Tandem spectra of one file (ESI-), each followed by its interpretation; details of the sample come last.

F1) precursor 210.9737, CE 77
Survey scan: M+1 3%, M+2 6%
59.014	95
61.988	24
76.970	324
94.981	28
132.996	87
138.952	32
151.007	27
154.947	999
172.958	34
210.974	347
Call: Likely inorganic or metal-containing ion. Confidence 0.80. Retention 2.1 min.

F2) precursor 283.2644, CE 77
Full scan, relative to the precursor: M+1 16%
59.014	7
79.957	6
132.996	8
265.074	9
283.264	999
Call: Ion C18H35O2-, likely [M-H]- of C18H36O2; structure open. Retention 2.1 min.

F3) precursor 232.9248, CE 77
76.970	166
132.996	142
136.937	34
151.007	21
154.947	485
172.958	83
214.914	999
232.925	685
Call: Likely inorganic or metal-containing ion. Confidence 0.80. Retention 2.1 min.

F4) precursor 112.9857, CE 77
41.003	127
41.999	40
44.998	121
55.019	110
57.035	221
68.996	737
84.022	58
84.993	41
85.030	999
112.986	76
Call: Ion C2F3O2-, likely [M-H]- of C2HF3O2; structure open. Some main peaks are unassigned, so the spectrum may be mixed. The spectrum may be mixed. Retention 2.0 min.

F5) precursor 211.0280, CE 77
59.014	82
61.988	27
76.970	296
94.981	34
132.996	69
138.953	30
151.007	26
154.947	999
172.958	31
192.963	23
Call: Likely inorganic or metal-containing ion. Confidence 0.80. The spectrum may be mixed. Retention 2.1 min.

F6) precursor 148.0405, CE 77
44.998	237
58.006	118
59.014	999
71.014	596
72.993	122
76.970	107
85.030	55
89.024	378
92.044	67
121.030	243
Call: Not annotated. The spectrum may be mixed. Retention 2.0 min.

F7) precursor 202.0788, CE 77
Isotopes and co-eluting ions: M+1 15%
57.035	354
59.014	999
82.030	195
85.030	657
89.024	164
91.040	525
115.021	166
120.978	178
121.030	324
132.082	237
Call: No annotation. Retention 2.0 min.

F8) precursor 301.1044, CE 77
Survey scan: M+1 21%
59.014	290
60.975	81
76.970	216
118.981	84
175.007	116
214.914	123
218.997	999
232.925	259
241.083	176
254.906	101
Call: Ion formula C12H17N2O7-; adduct and structure open. Some main peaks are unassigned, so the spectrum may be mixed. Retention 2.1 min.

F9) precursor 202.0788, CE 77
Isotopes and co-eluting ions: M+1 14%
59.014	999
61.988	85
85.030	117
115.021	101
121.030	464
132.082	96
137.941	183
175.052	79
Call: Unassigned. Retention 2.0 min.

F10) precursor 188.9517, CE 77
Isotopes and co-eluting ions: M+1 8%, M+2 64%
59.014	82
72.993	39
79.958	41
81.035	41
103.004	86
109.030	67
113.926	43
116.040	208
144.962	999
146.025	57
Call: Ion C7H3Cl2O2-, likely [M-H]- of C7H4Cl2O2; structure open. A better scan would help confirm this. Confidence 0.92. Retention 2.1 min.
Possible structures for C7H4Cl2O2 [M-H]- (probability): 19% 2,4-Dichlorobenzoic acid, O=C(O)c1ccc(Cl)cc1Cl | 7% 3,4-dichlorobenzoic acid, O=C(O)c1ccc(Cl)c(Cl)c1 | 6% 2,5-dichlorobenzoic acid, O=C(O)c1cc(Cl)ccc1Cl | 4% 2,6-dichlorobenzoic acid, O=C(O)c1c(Cl)cccc1Cl | 3% 2,3-dichlorobenzoic acid, O=C(O)c1cccc(Cl)c1Cl | 61% something else
Annotated peaks: 144.962: C6H3Cl2-

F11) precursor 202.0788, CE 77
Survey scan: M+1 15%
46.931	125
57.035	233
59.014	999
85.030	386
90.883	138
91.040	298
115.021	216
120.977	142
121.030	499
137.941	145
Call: No annotation. Retention 2.1 min.

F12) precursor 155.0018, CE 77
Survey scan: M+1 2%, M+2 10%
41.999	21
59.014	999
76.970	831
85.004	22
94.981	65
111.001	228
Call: Tentatively Methanesulfonic acid, CS(=O)(=O)O (CH4O3S, [M+CH3COO]-). This ion alone may not settle the call. Confidence 0.61. Retention 2.1 min.
Annotated peaks: 59.014: C2H3O2- | 76.970: CHO2S- | 94.981: CH3O3S-

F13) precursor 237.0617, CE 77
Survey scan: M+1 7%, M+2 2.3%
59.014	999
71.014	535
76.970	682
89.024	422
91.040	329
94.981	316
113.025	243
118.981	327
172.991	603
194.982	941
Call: Best ion formula, uncertain: C8H13O8-. Some main peaks are unassigned, so the spectrum may be mixed. Retention 2.1 min.

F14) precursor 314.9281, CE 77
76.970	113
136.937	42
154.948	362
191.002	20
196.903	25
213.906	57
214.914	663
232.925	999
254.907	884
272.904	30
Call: Likely inorganic or metal-containing ion. Confidence 0.80. Retention 2.1 min.

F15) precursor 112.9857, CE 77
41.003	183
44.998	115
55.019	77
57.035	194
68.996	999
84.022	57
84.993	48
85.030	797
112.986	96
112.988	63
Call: Ion C2F3O2-, likely [M-H]- of C2HF3O2; structure open. Some main peaks are unassigned, so the spectrum may be mixed. The spectrum may be mixed. Retention 1.9 min.

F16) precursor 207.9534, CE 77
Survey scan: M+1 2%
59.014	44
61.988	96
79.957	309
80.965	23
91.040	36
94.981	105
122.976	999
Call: Likely inorganic or metal-containing ion. Confidence 0.80. Retention 2.0 min.

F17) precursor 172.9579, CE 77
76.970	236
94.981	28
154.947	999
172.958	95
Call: Likely inorganic or metal-containing ion. Confidence 0.80. Retention 2.1 min.

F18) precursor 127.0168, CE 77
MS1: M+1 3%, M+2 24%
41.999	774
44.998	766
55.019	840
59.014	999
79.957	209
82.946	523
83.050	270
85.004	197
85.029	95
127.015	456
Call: Likely Glycerol, OCC(O)CO (C3H8O3, [M+Cl]-). Confidence 0.75. Retention 2.1 min.
Possible structures for C3H8O3 [M+Cl]- (probability): 75% Glycerol, OCC(O)CO | 25% something else
Annotated peaks: 44.998: CHO2- | 55.019: C3H3O- | 59.014: C2H3O2-

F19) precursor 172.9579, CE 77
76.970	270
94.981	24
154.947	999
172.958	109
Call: Likely inorganic or metal-containing ion. Confidence 0.80. Retention 2.0 min.

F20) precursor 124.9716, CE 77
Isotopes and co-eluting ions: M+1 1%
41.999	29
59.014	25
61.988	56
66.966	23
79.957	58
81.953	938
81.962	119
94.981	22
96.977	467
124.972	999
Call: Likely inorganic or metal-containing ion. Confidence 0.80. Retention 2.0 min.

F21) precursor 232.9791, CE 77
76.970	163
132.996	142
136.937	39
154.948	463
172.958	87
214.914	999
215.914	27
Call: Likely inorganic or metal-containing ion. Confidence 0.80. The spectrum may be mixed. Retention 2.1 min.

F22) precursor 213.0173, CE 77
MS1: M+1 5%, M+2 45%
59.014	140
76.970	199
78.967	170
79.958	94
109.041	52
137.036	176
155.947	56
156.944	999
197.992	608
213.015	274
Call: Likely inorganic or metal-containing ion. Confidence 0.80. Retention 2.1 min.

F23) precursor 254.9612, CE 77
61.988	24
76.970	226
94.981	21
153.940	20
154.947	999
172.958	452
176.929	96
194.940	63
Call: Likely inorganic or metal-containing ion. Confidence 0.80. The spectrum may be mixed. Retention 2.1 min.

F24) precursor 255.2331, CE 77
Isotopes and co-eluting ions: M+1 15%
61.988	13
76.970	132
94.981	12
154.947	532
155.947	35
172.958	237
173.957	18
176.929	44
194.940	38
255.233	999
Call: Ion formula C16H31O2-; adduct and structure open. Retention 2.1 min.

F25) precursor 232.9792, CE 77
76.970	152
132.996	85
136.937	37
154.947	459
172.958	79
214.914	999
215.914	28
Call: Likely inorganic or metal-containing ion. Confidence 0.80. The spectrum may be mixed. Retention 2.0 min.

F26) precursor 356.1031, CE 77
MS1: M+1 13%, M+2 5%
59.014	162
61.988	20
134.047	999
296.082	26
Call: Likely 5'-methylthioadenosine, CSCC1OC(n2cnc3c(N)ncnc32)C(O)C1O (C11H15N5O3S, [M+CH3COO]-). Confidence 0.81. Retention 2.1 min.
Possible structures for C11H15N5O3S [M+CH3COO]- (probability): 81% 5'-methylthioadenosine, CSCC1OC(n2cnc3c(N)ncnc32)C(O)C1O | 19% something else
Annotated peaks: 59.014: C2H3O2- | 134.047: C5H4N5- deprotonated adenine

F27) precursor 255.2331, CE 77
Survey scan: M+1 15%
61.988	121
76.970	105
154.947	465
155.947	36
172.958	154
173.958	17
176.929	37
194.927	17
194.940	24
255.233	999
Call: Ion formula C16H31O2-; adduct and structure open. Retention 1.9 min.

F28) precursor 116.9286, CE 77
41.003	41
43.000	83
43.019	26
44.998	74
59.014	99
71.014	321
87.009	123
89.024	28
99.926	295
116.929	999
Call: Unassigned. The spectrum may be mixed. Retention 2.1 min.

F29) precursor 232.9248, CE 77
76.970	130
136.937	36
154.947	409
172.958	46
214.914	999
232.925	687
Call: Likely inorganic or metal-containing ion. Confidence 0.80. Retention 2.0 min.

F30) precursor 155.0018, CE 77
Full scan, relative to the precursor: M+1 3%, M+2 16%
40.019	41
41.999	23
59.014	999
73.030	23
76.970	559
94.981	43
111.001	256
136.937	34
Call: Tentatively Methanesulfonic acid, CS(=O)(=O)O (CH4O3S, [M+CH3COO]-). This ion alone may not settle the call. Confidence 0.66. Retention 2.0 min.
Annotated peaks: 59.014: C2H3O2- | 76.970: CHO2S- | 94.981: CH3O3S-

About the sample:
Organism or sample type: Mus musculus
Mass spectrometer: Thermo orbitrap exploris 240
Genotype: control (empty vector)
Material: differentiated brown adipocytes
Time: 2 h
Treatment: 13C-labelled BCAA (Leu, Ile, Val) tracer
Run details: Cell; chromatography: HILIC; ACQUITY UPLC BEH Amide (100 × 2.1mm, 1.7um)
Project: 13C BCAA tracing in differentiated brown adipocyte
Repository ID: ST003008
